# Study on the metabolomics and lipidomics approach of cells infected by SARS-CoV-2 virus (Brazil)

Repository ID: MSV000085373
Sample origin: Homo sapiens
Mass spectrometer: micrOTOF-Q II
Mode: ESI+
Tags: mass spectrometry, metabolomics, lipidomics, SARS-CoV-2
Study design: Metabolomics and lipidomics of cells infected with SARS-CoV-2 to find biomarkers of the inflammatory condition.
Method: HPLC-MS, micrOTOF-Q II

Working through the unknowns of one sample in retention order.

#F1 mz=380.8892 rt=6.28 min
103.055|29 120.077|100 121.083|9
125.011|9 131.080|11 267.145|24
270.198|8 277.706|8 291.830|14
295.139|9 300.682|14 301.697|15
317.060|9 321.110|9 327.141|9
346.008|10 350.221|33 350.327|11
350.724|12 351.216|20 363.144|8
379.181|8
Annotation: Low-mass fragments fit 131.080 C5H11N2O2+, 103.055 C8H7+. Formula: undetermined. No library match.

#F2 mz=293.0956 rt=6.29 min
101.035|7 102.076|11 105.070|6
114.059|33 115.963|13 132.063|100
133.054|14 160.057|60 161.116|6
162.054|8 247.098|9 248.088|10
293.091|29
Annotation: Ion formula probably C10H17N2O8+. This scan alone may not settle the call.

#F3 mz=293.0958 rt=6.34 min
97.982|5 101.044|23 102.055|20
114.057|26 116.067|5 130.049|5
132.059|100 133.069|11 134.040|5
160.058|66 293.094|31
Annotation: Ion formula probably C10H17N2O8+. This scan alone may not settle the call.

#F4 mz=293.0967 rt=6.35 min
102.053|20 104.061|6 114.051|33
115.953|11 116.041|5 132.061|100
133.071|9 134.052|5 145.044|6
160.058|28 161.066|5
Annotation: Ion formula probably C10H17N2O8+. This scan alone may not settle the call.

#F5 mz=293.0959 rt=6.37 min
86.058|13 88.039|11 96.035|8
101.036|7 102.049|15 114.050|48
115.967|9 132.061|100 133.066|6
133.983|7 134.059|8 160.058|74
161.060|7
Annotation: Ion formula probably C10H17N2O8+. This scan alone may not settle the call.

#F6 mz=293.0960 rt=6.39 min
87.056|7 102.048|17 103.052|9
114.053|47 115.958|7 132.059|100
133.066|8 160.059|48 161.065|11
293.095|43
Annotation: Ion formula probably C10H17N2O8+. This scan alone may not settle the call.

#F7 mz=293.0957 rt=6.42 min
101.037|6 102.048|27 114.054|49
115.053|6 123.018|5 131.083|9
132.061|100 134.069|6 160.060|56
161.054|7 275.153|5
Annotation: Fragment formulas: 161.054 C5H9N2O4+, 160.060 C6H10NO4+, 114.054 C5H8NO2+. Best structure, with high confidence: EDTA, O=C(O)CN(CCN(CC(=O)O)CC(=O)O)CC(=O)O (C10H16N2O8, [M+H]+).

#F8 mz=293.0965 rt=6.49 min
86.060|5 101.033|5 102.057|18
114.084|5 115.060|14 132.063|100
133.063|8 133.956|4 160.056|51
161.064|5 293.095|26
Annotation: Composition C10H17N2O8+; not identified further. This scan alone may not settle the call.
